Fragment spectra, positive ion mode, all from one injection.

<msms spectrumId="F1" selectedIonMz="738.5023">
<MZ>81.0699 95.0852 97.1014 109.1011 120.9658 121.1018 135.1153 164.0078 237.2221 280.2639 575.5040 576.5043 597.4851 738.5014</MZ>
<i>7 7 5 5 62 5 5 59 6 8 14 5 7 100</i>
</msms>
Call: Ion formula C39H74NNaO8P+; adduct and structure open. Retention time: 1056 s.
Assigned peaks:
- 81.0699 C6H9+
- 95.0852 C7H11+
- 97.1014 C7H13+
- 109.1011 C8H13+
- 121.1018 C9H13+
- 164.0078 C2H8NNaO4P+
- 237.2221 C16H29O+
- 280.2639 C18H34NO+
- 597.4851 C37H66NaO4+
- 738.5014 precursor

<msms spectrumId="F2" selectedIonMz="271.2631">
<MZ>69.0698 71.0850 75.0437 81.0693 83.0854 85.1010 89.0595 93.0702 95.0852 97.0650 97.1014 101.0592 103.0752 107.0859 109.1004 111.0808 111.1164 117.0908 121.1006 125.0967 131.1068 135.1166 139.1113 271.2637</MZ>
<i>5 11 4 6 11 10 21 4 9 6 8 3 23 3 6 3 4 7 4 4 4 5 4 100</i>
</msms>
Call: Ion C17H35O2+, likely [M+H]+ of C17H34O2; structure open. Retention time: 1059 s.
Candidates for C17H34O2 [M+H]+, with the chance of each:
- FA 17:0, CCCCCCCCCCCCCCCCC(=O)O, p=21%
- Ethyl pentadecanoate, CCCCCCCCCCCCCCC(=O)OCC, p=8%
- other, p=71%
Assigned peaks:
- 69.0698 C5H9+
- 71.0850 C5H11+
- 75.0437 C3H7O2+
- 81.0693 C6H9+
- 83.0854 C6H11+
- 85.1010 C6H13+
- 93.0702 C7H9+
- 95.0852 C7H11+
- 97.0650 C6H9O+
- 97.1014 C7H13+
- 101.0592 C5H9O2+
- 103.0752 C5H11O2+
- 107.0859 C8H11+
- 109.1004 C8H13+
- 111.0808 C7H11O+
- 111.1164 C8H15+
- 117.0908 C6H13O2+
- 121.1006 C9H13+
- 125.0967 C8H13O+
- 131.1068 C7H15O2+
- 135.1166 C10H15+
- 139.1113 C9H15O+
- 271.2637 precursor

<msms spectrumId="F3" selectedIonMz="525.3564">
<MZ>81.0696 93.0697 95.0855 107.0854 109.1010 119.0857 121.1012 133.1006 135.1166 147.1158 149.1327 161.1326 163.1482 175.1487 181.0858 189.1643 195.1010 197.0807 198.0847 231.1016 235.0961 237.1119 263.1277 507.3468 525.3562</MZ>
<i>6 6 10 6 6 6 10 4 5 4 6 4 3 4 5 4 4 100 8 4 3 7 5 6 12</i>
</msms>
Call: Ion formula probably C33H49O5+. Another ion of the same compound would help confirm this. Retention time: 1097 s.
Assigned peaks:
- 81.0696 C6H9+
- 93.0697 C7H9+
- 95.0855 C7H11+
- 107.0854 C8H11+
- 109.1010 C8H13+
- 119.0857 C9H11+
- 121.1012 C9H13+
- 133.1006 C10H13+
- 135.1166 C10H15+
- 147.1158 C11H15+
- 149.1327 C11H17+
- 161.1326 C12H17+
- 175.1487 C13H19+
- 181.0858 C10H13O3+
- 197.0807 C10H13O4+
- 231.1016 C14H15O3+
- 237.1119 C13H17O4+
- 263.1277 C15H19O4+
- 507.3468 C33H47O4+
- 525.3562 precursor

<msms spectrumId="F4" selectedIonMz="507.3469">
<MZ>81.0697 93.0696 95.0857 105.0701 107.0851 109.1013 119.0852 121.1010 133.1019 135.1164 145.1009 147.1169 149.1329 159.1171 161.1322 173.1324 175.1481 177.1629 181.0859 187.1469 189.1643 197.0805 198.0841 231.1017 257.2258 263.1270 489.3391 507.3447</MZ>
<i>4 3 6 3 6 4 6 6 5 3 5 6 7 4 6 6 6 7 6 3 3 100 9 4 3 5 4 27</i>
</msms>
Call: Ranked ion formulas (unconfirmed): C33H47O4+, score 0.83. Assuming C33H47O4+: peaks explained: 263.1270 C15H19O4+, 197.0805 C10H13O4+, 181.0859 C10H13O3+, 177.1629 C13H21+, 175.1481 C13H19+, 173.1324 C13H17+, 161.1322 C12H17+, 149.1329 C11H17+, 147.1169 C11H15+, 145.1009 C11H13+, 133.1019 C10H13+, 121.1010 C9H13+, 119.0852 C9H11+, 107.0851 C8H11+, 95.0857 C7H11+, 81.0697 C6H9+. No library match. Retention time: 1097 s.

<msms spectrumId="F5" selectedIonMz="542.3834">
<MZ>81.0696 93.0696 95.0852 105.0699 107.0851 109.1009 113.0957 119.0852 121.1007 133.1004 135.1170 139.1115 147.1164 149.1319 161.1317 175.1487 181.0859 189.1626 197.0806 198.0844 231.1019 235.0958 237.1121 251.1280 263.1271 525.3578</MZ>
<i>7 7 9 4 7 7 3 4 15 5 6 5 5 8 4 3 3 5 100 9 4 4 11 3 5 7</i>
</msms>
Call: Ion C33H52NO5+, likely [M+NH4]+ of C33H48O5; structure open. Retention time: 1097 s.
Assigned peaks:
- 81.0696 C6H9+
- 93.0696 C7H9+
- 95.0852 C7H11+
- 107.0851 C8H11+
- 109.1009 C8H13+
- 121.1007 C9H13+
- 133.1004 C10H13+
- 135.1170 C10H15+
- 139.1115 C9H15O+
- 147.1164 C11H15+
- 149.1319 C11H17+
- 161.1317 C12H17+
- 189.1626 C14H21+
- 197.0806 C10H13O4+
- 231.1019 C14H15O3+
- 237.1121 C13H17O4+
- 263.1271 C15H19O4+
- 525.3578 C33H49O5+

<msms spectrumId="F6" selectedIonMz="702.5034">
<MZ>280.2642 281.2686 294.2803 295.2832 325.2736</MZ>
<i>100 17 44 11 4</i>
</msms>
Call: Tentatively CCCCCCC=CCCCCCCCC(=O)OCC(O)COP(=O)(O)OCCNC(=O)CCCCCCCC=CCCCCCCC or a related isomer (C38H72NO8P, [M+H]+). Retention time: 1185 s.
Candidates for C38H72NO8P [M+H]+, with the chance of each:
- CCCCCCC=CCCCCCCCC(=O)OCC(O)COP(=O)(O)OCCNC(=O)CCCCCCCC=CCCCCCCC, p=36%
- CCCCCCC=CCCCCCCCC(=O)NCCOP(=O)(O)OCC(O)COC(=O)CCCCCCCC=CCCCCCCC, p=23%
- other, p=41%
Assigned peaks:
- 280.2642 C18H34NO+
- 294.2803 C19H36NO+

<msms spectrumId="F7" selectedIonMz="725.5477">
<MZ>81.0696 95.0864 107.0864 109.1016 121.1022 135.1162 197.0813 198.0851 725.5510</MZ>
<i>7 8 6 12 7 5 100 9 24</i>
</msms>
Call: By mass alone: 121.1022 C9H13+, 109.1016 C8H13+, 107.0864 C8H11+, 95.0864 C7H11+, 81.0696 C6H9+. No formula scored well. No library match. Retention time: 1371 s.

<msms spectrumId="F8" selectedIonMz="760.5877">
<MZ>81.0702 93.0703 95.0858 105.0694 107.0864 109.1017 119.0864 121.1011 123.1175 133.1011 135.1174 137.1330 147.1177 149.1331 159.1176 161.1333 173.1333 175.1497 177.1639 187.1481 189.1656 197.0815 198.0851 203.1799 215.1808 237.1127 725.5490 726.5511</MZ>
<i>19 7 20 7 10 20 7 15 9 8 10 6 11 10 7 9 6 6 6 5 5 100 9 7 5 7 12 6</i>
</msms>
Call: Ion formula probably C49H78NO5+. The call may need more than this one scan. Retention time: 1374 s.
Assigned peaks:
- 81.0702 C6H9+
- 93.0703 C7H9+
- 95.0858 C7H11+
- 105.0694 C8H9+
- 107.0864 C8H11+
- 109.1017 C8H13+
- 119.0864 C9H11+
- 121.1011 C9H13+
- 123.1175 C9H15+
- 133.1011 C10H13+
- 135.1174 C10H15+
- 137.1330 C10H17+
- 147.1177 C11H15+
- 149.1331 C11H17+
- 159.1176 C12H15+
- 161.1333 C12H17+
- 173.1333 C13H17+
- 177.1639 C13H21+
- 187.1481 C14H19+
- 197.0815 C10H13O4+
- 203.1799 C15H23+
- 215.1808 C16H23+
- 237.1127 C13H17O4+
- 725.5490 C49H73O4+
- 726.5511 C48H72NO4+

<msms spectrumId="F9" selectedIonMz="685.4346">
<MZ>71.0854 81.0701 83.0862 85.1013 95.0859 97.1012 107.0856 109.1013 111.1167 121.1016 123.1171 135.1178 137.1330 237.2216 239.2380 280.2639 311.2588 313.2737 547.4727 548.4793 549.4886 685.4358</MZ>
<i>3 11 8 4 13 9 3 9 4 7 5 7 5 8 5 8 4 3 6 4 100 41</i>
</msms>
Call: By mass alone: 137.1330 C10H17+, 135.1178 C10H15+, 123.1171 C9H15+, 121.1016 C9H13+, 109.1013 C8H13+, 97.1012 C7H13+, 95.0859 C7H11+, 83.0862 C6H11+, 81.0701 C6H9+. No formula scored well. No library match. Retention time: 1397 s.

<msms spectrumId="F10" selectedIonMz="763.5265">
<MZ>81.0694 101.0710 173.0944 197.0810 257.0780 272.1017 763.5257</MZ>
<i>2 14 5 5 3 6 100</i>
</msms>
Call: By mass alone: 101.0710 C4H9N2O+, 81.0694 C6H9+. No formula scored well. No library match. Retention time: 1406 s.

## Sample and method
Organism: Pseudoalteromonas
Instrument: impact II
Preparation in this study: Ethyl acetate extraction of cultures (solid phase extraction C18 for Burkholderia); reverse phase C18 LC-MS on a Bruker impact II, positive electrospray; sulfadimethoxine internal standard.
Extract: dried (lyophilized) material
Material: bacterial culture from coral isolate
